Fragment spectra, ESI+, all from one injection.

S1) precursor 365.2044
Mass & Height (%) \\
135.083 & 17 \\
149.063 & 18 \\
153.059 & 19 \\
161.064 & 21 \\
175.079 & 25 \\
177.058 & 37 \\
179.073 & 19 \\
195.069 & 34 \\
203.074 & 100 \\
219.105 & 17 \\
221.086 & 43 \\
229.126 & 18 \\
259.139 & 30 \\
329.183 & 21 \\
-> Precursor loses 2 H2O to 329.183. Retention 303 s.

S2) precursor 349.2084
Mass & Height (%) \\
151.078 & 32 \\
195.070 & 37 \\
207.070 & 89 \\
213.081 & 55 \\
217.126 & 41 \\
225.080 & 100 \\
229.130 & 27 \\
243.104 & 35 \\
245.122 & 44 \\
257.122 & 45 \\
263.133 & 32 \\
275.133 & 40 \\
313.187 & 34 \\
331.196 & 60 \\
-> Precursor loses H2O to 331.196, 2 H2O to 313.187. Retention 305 s.

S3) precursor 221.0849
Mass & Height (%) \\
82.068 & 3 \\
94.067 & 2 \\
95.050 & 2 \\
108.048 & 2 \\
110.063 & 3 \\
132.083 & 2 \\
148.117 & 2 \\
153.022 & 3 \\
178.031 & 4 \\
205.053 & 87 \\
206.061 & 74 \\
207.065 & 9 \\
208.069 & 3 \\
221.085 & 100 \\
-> Reads as metal adduct ion. (p = 0.60). Retention 317 s.

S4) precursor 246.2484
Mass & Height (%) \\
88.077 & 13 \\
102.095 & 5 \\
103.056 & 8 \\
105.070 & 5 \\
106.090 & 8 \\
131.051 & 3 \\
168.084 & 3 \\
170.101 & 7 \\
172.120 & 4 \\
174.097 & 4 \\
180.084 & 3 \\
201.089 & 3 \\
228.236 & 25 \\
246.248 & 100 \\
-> Precursor loses H2O to 228.236. Retention 304 s.

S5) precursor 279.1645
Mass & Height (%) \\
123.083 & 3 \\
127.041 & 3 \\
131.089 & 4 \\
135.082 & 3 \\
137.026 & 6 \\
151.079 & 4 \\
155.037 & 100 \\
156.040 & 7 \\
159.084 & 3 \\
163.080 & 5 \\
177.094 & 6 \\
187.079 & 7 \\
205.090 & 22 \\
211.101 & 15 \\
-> Precursor loses C5H8 to 211.101. Candidate ion formulas, none certain: C13H27O4S+ (score 0.86, explains 78%). Top candidate: [M+H]+ of C13H26O4S. Under C13H27O4S+: fragments: 211.101 C8H19O4S+, 205.090 C9H17O3S+, 163.080 C7H15O2S+, 155.037 C4H11O4S+. Retention 322 s.

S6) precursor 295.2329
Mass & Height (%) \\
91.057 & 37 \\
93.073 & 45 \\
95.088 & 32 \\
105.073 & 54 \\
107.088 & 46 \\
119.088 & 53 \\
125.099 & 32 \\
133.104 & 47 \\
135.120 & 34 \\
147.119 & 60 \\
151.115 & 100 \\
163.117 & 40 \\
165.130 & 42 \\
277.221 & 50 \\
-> Precursor loses H2O to 277.221. Retention 312 s.

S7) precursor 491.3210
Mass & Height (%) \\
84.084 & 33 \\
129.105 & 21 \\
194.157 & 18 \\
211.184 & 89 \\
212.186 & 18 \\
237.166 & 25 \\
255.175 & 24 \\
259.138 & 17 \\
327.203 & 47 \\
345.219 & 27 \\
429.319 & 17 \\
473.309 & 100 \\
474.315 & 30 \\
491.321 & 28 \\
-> Precursor loses H2O to 473.309. Retention 315 s.

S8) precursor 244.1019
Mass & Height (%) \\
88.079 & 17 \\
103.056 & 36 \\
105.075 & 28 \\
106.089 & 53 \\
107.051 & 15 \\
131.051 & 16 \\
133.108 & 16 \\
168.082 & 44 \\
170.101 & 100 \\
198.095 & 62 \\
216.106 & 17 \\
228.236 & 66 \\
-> Precursor loses CO to 216.106, CH2O2 to 198.095, C2H2O3 to 170.101. Fragments with one fitting formula: 106.089 C4H12NO2+. Retention 303 s.

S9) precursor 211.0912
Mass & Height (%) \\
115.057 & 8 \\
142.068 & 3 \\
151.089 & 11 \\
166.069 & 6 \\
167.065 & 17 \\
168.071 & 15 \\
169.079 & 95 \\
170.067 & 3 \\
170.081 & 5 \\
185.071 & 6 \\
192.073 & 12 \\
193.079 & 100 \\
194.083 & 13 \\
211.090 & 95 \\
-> Precursor loses H2O to 193.079. Candidate ion formulas, none certain: C10H15N2OS+ (score 0.89, explains 74%). Top candidate: [M+H]+ of C10H14N2OS. Under C10H15N2OS+: fragments: 193.079 C10H13N2S+, 169.079 C8H13N2S+, 167.065 C8H11N2S+, 166.069 C9H12NS+, 151.089 C8H11N2O+, 115.057 C6H11S+. Retention 319 s.

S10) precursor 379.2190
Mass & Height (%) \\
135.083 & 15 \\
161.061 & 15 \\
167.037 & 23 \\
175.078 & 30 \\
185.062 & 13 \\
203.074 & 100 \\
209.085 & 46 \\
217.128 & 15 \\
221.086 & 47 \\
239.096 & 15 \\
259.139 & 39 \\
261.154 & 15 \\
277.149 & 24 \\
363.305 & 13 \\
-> Unassigned. Retention 322 s.

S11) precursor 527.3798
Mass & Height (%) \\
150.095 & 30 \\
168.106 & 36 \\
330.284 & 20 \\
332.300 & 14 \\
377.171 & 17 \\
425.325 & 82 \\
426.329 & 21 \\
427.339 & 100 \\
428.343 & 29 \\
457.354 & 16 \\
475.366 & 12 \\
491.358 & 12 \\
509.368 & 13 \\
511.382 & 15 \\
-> Precursor loses H2O to 509.368, 2 H2O to 491.358. Retention 329 s.

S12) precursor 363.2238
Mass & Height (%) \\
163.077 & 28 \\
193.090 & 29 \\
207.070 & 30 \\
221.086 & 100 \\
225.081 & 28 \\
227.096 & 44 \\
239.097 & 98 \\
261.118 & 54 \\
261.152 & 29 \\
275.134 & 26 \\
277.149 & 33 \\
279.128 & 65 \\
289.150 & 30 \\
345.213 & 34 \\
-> Precursor loses H2O to 345.213. Candidate ion formulas, none certain: C18H35O5S+ (score 0.11, explains 92%). Retention 323 s.

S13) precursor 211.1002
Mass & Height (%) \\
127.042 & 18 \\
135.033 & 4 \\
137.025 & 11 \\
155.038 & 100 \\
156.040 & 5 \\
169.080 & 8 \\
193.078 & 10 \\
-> Precursor loses C4H8 to 155.038. Candidate ion formulas, none certain: C12H11N4+ (score 0.12, explains 51%). Retention 323 s.

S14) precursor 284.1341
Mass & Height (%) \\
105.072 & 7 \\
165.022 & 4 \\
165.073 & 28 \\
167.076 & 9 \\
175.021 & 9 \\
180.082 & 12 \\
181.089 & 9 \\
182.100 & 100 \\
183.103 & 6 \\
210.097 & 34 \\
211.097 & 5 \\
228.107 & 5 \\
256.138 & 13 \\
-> Precursor loses CO to 256.138. Candidate ion formulas, none certain: C14H22NO3S+ (score 0.46, explains 80%). Retention 318 s.

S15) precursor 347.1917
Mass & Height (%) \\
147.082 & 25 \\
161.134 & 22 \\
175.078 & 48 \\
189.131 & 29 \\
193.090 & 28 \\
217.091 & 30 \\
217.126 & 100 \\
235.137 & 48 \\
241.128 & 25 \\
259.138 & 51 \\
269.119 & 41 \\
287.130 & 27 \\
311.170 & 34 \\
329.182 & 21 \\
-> Precursor loses H2O to 329.182, 2 H2O to 311.170. Fragments with one fitting formula: 161.134 C12H17+. Retention 330 s.

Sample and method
Source given for the study: food fermentation metagenome
Acquired on: maXis
Preparation in this study: Ethanol extraction of fermented liquids; C18 reversed-phase UHPLC, Bruker maXis Impact, positive polarity LC-MS/MS.
Sample metadata: method: C18 RP-UHPLC, positive mode, maXis Impact; food ontology: complex; extract: ethanol; material: Beer; setting: beverage
Title: GFOP - Food - Plate3 fermentedLQ
Repository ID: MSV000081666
